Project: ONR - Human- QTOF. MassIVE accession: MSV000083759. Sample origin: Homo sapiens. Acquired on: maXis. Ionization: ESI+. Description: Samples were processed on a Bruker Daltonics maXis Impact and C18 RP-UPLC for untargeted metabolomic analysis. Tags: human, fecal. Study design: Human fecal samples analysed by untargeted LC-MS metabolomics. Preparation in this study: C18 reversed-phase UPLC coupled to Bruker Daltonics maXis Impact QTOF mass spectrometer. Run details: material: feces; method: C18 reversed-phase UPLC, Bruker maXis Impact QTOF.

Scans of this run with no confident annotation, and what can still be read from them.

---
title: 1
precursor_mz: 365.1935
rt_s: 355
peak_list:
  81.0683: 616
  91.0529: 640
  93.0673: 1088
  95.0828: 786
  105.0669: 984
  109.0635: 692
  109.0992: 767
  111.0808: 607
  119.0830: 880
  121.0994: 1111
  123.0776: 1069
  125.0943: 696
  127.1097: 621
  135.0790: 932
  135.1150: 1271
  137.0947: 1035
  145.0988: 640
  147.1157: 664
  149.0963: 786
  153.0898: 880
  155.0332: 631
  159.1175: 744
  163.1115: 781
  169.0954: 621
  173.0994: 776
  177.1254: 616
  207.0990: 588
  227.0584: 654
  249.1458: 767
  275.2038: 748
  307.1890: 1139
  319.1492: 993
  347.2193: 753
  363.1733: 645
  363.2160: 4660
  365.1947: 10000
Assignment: Tentative composition C20H29O6+. This spectrum alone may not be enough to confirm it.

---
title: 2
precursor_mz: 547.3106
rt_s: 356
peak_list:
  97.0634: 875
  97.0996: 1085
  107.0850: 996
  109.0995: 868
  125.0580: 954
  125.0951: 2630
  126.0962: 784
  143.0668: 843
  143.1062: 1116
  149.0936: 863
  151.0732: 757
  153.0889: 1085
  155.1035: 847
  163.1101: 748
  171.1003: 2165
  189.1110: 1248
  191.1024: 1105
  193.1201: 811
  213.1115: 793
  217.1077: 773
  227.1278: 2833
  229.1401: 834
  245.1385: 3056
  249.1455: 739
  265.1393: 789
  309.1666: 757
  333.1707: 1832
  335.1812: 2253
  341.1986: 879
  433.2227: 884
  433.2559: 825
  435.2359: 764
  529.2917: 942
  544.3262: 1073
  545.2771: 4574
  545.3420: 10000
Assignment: By mass alone: 171.1003 C9H15O3+, 143.1062 C8H15O2+, 125.0951 C8H13O+, 109.0995 C8H13+, 107.0850 C8H11+, 97.0996 C7H13+.

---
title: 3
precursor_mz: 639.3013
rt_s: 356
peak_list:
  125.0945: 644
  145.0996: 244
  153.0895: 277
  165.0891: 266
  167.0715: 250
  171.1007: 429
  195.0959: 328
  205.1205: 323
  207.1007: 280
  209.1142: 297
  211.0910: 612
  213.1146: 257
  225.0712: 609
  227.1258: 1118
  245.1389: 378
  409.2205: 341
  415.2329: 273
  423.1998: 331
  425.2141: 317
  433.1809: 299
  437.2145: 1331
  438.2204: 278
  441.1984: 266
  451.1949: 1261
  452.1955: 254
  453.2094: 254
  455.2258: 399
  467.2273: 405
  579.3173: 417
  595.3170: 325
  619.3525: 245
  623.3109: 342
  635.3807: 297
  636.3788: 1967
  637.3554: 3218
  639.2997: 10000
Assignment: By mass alone: 171.1007 C9H15O3+, 145.0996 C11H13+.
